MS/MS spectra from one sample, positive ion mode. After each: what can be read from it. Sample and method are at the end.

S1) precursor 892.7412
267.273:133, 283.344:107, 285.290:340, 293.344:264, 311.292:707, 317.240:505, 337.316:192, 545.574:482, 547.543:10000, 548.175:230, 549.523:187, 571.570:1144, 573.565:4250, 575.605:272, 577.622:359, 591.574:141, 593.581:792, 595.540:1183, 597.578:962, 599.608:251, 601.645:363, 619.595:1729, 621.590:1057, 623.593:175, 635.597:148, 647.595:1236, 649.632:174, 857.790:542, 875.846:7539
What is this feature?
Composition C57H98NO6+; not identified further. A better scan would help confirm this. It comes off at 26.4 min.

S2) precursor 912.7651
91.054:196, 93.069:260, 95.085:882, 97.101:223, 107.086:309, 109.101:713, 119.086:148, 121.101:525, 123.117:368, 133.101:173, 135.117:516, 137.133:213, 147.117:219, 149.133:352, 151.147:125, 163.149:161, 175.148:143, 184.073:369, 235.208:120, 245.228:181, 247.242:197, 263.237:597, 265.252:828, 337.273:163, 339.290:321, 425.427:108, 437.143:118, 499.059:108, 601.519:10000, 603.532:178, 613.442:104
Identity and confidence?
Ion formula probably C57H102NO7+. It comes off at 26.4 min.
Peak formulas, by exact mass: 95.085 C7H11+; 109.101 C8H13+; 121.101 C9H13+; 135.117 C10H15+; 263.237 C18H31O+; 265.252 C18H33O+; 601.519 C39H69O4+

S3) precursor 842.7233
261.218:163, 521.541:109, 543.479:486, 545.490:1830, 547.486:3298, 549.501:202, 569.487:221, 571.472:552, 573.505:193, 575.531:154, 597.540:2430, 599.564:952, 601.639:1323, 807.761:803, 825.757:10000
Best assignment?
Ion formula probably C53H96NO6+. Much of the strong signal is not assigned to this ion. It comes off at 26.5 min.

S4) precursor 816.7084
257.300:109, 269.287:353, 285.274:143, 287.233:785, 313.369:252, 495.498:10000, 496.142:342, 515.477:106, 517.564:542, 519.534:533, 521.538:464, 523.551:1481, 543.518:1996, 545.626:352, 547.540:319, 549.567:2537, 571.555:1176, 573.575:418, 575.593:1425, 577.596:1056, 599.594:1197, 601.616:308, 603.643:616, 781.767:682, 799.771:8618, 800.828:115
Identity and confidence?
Ion formula probably C51H94NO6+. It comes off at 26.6 min.

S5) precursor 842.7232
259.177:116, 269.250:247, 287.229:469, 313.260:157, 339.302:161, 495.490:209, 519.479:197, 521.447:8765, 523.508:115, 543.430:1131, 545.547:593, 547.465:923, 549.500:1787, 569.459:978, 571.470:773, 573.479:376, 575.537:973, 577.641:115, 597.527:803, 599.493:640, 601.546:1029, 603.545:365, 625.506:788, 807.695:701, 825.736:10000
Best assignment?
Ion formula probably C53H96NO6+. It comes off at 26.6 min.

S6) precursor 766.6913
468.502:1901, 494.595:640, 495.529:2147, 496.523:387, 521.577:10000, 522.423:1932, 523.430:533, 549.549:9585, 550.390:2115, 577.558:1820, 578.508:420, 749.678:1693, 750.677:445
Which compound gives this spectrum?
Ion formula probably C47H92NO6+. A better scan would help confirm this. It comes off at 26.6 min.

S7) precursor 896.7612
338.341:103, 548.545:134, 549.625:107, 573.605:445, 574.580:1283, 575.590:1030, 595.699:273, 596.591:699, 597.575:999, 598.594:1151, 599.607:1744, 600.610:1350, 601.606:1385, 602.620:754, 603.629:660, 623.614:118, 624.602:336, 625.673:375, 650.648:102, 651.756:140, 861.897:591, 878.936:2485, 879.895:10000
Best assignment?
Composition C57H100NO6+; not identified further. What was isolated is the M+2 isotope of that ion. It comes off at 26.6 min.

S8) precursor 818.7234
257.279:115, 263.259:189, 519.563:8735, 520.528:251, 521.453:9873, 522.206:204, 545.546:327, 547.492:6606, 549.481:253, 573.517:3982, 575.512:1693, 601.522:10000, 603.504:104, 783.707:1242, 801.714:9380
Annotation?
Ion C51H96NO6+, likely [M+NH4]+ of C51H92O6; structure open. It comes off at 26.7 min.

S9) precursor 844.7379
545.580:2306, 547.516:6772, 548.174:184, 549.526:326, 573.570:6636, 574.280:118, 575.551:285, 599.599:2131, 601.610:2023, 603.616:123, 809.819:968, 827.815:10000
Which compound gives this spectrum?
Ion formula probably C53H98NO6+. It comes off at 26.8 min.

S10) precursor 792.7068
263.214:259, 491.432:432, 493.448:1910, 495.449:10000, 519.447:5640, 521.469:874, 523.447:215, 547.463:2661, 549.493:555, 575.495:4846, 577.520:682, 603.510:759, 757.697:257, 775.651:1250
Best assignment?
Composition C49H94NO6+; not identified further. It comes off at 26.8 min.

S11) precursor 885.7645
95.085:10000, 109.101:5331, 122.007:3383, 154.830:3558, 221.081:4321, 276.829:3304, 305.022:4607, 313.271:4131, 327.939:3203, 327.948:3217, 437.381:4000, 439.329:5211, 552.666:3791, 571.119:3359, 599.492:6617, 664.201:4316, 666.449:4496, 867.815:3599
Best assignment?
Composition C55H101N2O6+; not identified further. Another ion of the same compound would help confirm this. It comes off at 26.9 min.

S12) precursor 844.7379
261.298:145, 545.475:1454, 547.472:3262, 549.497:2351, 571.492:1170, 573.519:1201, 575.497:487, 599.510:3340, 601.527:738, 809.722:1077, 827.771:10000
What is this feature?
Ion formula probably C53H98NO6+. It comes off at 26.9 min.

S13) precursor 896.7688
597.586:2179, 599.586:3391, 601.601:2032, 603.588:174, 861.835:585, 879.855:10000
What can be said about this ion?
Composition C57H102NO6+; not identified further. A better scan would help confirm this. Much of the strong signal is not assigned to this ion. It comes off at 27.0 min.

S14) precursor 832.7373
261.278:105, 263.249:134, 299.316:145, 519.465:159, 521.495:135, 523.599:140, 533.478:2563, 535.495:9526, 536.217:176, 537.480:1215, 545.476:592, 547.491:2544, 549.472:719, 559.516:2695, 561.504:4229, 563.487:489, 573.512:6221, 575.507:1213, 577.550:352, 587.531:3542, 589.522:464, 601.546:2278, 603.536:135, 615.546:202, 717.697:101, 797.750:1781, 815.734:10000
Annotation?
Ion formula probably C52H98NO6+. It comes off at 27.0 min.
Peak formulas, by exact mass: 533.478 C31H65O6+; 545.476 C32H65O6+; 547.491 C32H67O6+; 589.522 C38H69O4+; 601.546 C39H71NO3+•; 815.734 C52H97NO5+•

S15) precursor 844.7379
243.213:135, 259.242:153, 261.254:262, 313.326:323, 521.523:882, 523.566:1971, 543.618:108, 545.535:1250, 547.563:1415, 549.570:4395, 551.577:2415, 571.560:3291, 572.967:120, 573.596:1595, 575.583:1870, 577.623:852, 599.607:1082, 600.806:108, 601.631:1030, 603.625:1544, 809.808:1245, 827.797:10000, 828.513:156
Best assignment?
Ion formula probably C53H98NO6+. It comes off at 27.1 min.

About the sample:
MS platform: LTQ Velos ETD
Study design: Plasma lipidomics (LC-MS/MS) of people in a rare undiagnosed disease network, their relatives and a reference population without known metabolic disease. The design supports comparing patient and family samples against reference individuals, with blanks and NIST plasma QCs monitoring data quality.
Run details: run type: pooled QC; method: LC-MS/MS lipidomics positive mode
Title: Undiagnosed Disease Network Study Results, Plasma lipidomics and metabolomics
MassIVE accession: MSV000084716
